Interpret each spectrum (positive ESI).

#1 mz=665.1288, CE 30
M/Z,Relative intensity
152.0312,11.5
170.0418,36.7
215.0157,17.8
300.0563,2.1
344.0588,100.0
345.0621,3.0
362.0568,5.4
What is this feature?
Ion formula probably C22H30N2NaO20+. This scan alone may not settle the call. (p = 0.71).
Peak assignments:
- 152.0312 C5H7NNaO3+
- 170.0418 C5H9NNaO4+
- 344.0588 C11H15NNaO10+
- 362.0568 C9H16NO14+

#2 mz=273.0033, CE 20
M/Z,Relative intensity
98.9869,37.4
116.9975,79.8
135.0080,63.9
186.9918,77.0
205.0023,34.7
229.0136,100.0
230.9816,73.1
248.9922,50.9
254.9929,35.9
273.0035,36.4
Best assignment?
Likely calcium adduct ion: CaC7H9N2O7+. (p = 0.71).

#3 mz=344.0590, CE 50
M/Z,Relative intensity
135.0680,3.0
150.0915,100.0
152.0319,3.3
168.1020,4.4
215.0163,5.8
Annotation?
Tentative formulas, best first: C11H15NNaO10+ (score 0.80, explains 83%). The first would be C11H15NO10 as [M+Na]+.

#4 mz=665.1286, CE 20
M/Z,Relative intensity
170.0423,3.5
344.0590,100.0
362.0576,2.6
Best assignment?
Ion formula probably C22H30N2NaO20+. This scan alone may not settle the call. (p = 0.71).
Peak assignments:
- 344.0590 C11H15NNaO10+

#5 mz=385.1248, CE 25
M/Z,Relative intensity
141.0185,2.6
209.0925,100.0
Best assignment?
Ion formula probably C16H21N2O9+. (p = 0.71).
Peak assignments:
- 209.0925 C10H13N2O3+ (loss of C6H8O6)

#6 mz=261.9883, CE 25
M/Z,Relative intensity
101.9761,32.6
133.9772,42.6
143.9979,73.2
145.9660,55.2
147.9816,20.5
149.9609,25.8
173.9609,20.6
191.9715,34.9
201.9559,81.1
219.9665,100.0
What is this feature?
Reads as inorganic or metal-containing ion. (p = 0.80).

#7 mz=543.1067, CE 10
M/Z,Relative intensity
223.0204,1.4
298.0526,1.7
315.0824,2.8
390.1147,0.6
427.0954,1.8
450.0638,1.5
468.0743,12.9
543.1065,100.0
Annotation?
Tentative formulas, best first: C17H27N4O12S2+ (score 0.15, explains 100%). Losses from the precursor: C2H5NO2 to 468.0743.

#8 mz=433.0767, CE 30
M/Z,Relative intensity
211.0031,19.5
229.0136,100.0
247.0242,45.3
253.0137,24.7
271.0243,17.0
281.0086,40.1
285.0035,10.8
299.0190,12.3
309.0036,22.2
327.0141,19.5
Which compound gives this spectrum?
Losses from the precursor: C6H10O5 to 271.0243, C6H12O6 to 253.0137.

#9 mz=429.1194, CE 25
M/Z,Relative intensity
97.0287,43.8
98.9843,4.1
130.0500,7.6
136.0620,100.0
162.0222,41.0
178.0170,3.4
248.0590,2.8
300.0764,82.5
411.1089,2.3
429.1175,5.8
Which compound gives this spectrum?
Tentative formulas, best first: C15H21N6O7S+ (score 0.37, explains 91%). Losses from the precursor: C5H7NO3 to 300.0764. Small ions: 136.0620 C5H6N5+, 130.0500 C5H8NO3+, 97.0287 C5H5O2+. Possible markers: 136.0620 (protonated adenine).

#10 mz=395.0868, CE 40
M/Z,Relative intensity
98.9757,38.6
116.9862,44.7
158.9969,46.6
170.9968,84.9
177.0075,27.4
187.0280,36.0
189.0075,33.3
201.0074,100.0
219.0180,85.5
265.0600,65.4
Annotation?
Unassigned.

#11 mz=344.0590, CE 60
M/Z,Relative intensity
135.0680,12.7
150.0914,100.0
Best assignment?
Tentative formulas, best first: C17H14NO5S+ (score 0.55, explains 84%); C11H15NNaO10+ (score 0.42, explains 84%). The first would be C17H13NO5S as [M+H]+.

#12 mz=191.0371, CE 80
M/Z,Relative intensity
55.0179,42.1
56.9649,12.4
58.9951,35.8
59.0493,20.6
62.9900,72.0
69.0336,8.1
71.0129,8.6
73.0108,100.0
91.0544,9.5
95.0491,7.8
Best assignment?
Ion formula C7H11O4S+; adduct and structure open. This scan alone may not settle the call. (p = 0.95).
Candidates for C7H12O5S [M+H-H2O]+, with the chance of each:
- O=C(O)CCCS(=O)CCC(=O)O (in silico) 0.11
- none of these 0.89
Peak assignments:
- 55.0179 C3H3O+ (loss of C4H8O3S)
- 58.9951 C2H3S+ (loss of C5H8O4)
- 59.0493 C3H7O+ (loss of C4H4O3S)
- 62.9900 CH3OS+ (loss of C6H8O3)
- 69.0336 C4H5O+ (loss of C3H6O3S)
- 71.0129 C3H3O2+ (loss of C4H8O2S)
- 73.0108 C3H5S+ (loss of C4H6O4)
- 91.0544 C7H7+ (loss of H4O4S)
- 95.0491 C6H7O+ (loss of CH4O3S)

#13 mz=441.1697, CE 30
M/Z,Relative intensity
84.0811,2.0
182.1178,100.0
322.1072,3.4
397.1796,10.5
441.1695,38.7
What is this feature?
Tentative formulas, best first: C20H29N2O7S+ (score 0.70, explains 95%). The first would be C20H28N2O7S as [M+H]+. Assuming C20H29N2O7S+: main product ions: 397.1796 C19H29N2O5S+, 182.1178 C10H16NO2+. Losses from the precursor: CO2 to 397.1796.

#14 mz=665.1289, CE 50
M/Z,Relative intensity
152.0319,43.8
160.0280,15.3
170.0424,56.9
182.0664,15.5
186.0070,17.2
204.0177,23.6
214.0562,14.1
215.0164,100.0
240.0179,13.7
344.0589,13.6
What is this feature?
Ion formula probably C22H30N2NaO20+. This scan alone may not settle the call. (p = 0.71).
Candidates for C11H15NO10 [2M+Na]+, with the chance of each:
- NC(CCC(=O)OC(CC(=O)O)(CC(=O)O)C(=O)O)C(=O)O 0.07
- O=C(O)CCC(NC(=O)CC(O)(CC(=O)O)C(=O)O)C(=O)O 0.06
- NC(CCC(=O)OC(=O)CC(O)(CC(=O)O)C(=O)O)C(=O)O 0.04
- NC(CCC(=O)O)C(=O)OC(CC(=O)O)(CC(=O)O)C(=O)O 0.04
- NC(CCC(=O)O)C(=O)OC(=O)CC(O)(CC(=O)O)C(=O)O 0.03
- none of these 0.76
Peak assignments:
- 152.0319 C5H7NNaO3+
- 170.0424 C5H9NNaO4+
- 182.0664 C5H12NO6+
- 214.0562 C5H12NO8+
- 215.0164 C6H8NaO7+
- 344.0589 C11H15NNaO10+

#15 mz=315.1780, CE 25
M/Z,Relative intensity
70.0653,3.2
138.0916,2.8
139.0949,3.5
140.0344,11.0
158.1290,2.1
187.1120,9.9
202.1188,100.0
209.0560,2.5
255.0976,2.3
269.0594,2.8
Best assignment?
Not annotated.

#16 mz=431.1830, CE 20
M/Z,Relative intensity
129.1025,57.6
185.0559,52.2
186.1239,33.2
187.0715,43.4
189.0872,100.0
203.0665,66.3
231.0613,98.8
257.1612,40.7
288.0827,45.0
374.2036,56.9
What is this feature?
Small ions: 129.1025 C6H13N2O+.

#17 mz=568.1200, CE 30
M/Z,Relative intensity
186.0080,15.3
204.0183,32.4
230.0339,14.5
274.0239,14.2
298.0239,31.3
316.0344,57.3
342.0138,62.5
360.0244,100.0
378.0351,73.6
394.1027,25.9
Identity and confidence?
Tentative formulas, best first: C22H28NNaO13P+ (score 0.14, explains 100%).

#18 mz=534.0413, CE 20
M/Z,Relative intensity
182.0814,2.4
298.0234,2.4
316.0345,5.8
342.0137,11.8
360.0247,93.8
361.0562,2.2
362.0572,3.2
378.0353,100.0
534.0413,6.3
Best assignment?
Tentative formulas, best first: C15H22NO16P2+ (score 0.24, explains 100%).

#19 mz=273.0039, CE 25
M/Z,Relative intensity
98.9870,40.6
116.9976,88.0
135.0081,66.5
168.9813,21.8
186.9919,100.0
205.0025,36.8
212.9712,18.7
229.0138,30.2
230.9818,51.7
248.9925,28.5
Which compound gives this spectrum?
Likely calcium adduct ion: CaC7H9N2O7+. (p = 0.71).

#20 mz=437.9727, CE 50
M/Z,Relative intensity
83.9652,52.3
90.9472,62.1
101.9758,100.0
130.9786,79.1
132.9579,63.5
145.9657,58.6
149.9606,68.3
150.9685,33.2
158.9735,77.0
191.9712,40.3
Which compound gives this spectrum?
Reads as inorganic or metal-containing ion. (p = 0.80).

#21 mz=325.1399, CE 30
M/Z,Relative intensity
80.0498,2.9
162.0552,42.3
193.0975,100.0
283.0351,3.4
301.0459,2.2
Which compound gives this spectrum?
Ion formula probably C15H21N2O6+. (p = 0.80).
Peak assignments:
- 162.0552 C9H8NO2+ (loss of C6H13NO4)
- 193.0975 C10H13N2O2+ (loss of C5H8O4)

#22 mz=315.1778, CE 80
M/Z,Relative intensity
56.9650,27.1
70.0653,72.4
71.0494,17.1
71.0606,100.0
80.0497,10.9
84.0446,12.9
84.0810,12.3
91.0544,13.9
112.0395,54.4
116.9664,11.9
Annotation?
Tentative formulas, best first: C12H23N6O4+ (score 0.16, explains 76%). Small ions: 112.0395 C5H6NO2+, 91.0544 C7H7+, 84.0810 C5H10N+, 84.0446 C4H6NO+, 80.0497 C5H6N+, 71.0606 C3H7N2+, 71.0494 C4H7O+, 70.0653 C4H8N+. Possible markers: 70.0653 (proline immonium).

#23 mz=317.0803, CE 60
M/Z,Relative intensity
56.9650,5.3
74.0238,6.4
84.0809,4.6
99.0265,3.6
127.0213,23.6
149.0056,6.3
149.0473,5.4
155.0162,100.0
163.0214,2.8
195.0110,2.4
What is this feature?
Tentative formulas, best first: C12H17N2O6S+ (score 0.62, explains 95%). The first would be C12H16N2O6S as [M+H]+. Assuming C12H17N2O6S+: assigned ions: 155.0162 C7H7O2S+, 149.0056 C8H5OS+, 127.0213 C6H7OS+, 84.0809 C5H10N+, 74.0238 C2H4NO2+.

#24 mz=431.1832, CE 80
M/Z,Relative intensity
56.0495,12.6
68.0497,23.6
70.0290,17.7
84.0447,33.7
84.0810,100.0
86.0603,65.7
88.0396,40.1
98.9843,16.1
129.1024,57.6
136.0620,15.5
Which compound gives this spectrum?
Tentative formulas, best first: C23H23N6O3+ (score 0.15, explains 89%). Small ions: 136.0620 C5H6N5+, 129.1024 C6H13N2O+, 88.0396 C3H6NO2+, 86.0603 C4H8NO+, 84.0810 C5H10N+, 84.0447 C4H6NO+, 70.0290 C3H4NO+, 68.0497 C4H6N+, 56.0495 C3H6N+. Possible markers: 136.0620 (protonated adenine), 84.0810 (lysine or pipecolate immonium), 84.0447 (glutamate or glutamine fragment).

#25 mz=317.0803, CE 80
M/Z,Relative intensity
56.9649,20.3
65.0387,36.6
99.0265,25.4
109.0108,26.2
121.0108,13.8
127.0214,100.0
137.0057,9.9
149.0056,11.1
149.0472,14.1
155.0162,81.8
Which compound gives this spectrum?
Tentative formulas, best first: C12H17N2O6S+ (score 0.60, explains 94%). The first would be C12H16N2O6S as [M+H]+. Assuming C12H17N2O6S+: fragment formulas: 155.0162 C7H7O2S+, 149.0056 C8H5OS+, 137.0057 C7H5OS+, 127.0214 C6H7OS+, 121.0108 C7H5S+, 109.0108 C6H5S+, 99.0265 C5H7S+, 65.0387 C5H5+.

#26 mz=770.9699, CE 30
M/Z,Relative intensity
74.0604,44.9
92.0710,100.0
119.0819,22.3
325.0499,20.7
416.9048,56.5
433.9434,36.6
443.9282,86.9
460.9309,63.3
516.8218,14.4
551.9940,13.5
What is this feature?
Small ions: 119.0819 C4H11N2O2+, 92.0710 C3H10NO2+, 74.0604 C3H8NO+.

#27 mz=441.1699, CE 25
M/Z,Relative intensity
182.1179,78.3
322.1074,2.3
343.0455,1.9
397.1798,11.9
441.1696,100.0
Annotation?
Tentative formulas, best first: C20H29N2O7S+ (score 0.32, explains 84%). Losses from the precursor: CO2 to 397.1798.

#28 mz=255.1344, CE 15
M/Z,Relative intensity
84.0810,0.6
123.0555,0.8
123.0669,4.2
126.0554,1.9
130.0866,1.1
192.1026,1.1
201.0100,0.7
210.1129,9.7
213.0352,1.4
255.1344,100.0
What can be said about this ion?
C12H19N2O4+; most likely C12H18N2O4 as [M+H]+. No structure assigned. Likely class: Carboxylic acids and derivatives. This scan alone may not settle the call. (p = 0.91).
Candidates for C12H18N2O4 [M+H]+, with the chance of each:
- Pyridosine, Cc1cc(=O)c(O)cn1CCCCC(N)C(=O)O 0.30
- Cc1c(O)c(=O)ccn1CCCCC(N)C(=O)O 0.11
- Furosine, NC(CCCCNCC(=O)c1ccco1)C(=O)O 0.03
- none of these 0.56
Peak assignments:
- 84.0810 C5H10N+ (loss of C7H9NO4)
- 123.0555 C6H7N2O+ (loss of C6H12O3)
- 126.0554 C6H8NO2+ (loss of C6H11NO2)
- 130.0866 C6H12NO2+ (loss of C6H7NO2)
- 192.1026 C11H14NO2+ (loss of CH5NO2)
- 210.1129 C11H16NO3+ (loss of CH3NO)
- 255.1344 C12H19N2O4+ (precursor)

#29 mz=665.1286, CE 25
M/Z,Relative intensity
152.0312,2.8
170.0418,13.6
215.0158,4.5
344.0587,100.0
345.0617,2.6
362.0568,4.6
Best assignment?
Ion formula probably C22H30N2NaO20+. Likely class: Carboxylic acids and derivatives. (p = 0.73).
Peak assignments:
- 170.0418 C5H9NNaO4+
- 344.0587 C11H15NNaO10+
- 362.0568 C9H16NO14+

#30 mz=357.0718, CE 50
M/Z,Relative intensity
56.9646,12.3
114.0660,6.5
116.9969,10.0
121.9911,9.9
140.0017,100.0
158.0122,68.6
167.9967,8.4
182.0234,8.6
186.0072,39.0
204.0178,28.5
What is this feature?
Small ions: 114.0660 C4H8N3O+.

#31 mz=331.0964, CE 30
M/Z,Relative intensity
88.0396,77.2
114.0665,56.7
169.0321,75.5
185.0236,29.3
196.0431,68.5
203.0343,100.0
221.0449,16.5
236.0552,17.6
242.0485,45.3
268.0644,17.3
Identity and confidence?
Tentative formulas, best first: C13H19N2O6S+ (score 0.47, explains 79%). Small ions: 114.0665 C4H8N3O+, 88.0396 C3H6NO2+.

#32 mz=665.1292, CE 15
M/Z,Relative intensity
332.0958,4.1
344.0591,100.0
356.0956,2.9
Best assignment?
Ion formula probably C22H30N2NaO20+. This scan alone may not settle the call. (p = 0.71).
Peak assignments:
- 332.0958 C11H19NNaO9+
- 344.0591 C11H15NNaO10+

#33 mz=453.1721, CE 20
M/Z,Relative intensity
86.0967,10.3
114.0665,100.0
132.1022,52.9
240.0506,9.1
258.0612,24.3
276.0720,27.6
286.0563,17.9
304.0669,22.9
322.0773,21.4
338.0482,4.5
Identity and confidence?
Small ions: 132.1022 C6H14NO2+, 114.0665 C4H8N3O+, 86.0967 C5H12N+.

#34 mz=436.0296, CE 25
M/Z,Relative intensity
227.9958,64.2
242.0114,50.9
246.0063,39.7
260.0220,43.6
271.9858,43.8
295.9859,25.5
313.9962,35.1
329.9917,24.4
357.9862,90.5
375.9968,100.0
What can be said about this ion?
Unassigned.

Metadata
Organism listed for the study: Homo sapiens
Dataset: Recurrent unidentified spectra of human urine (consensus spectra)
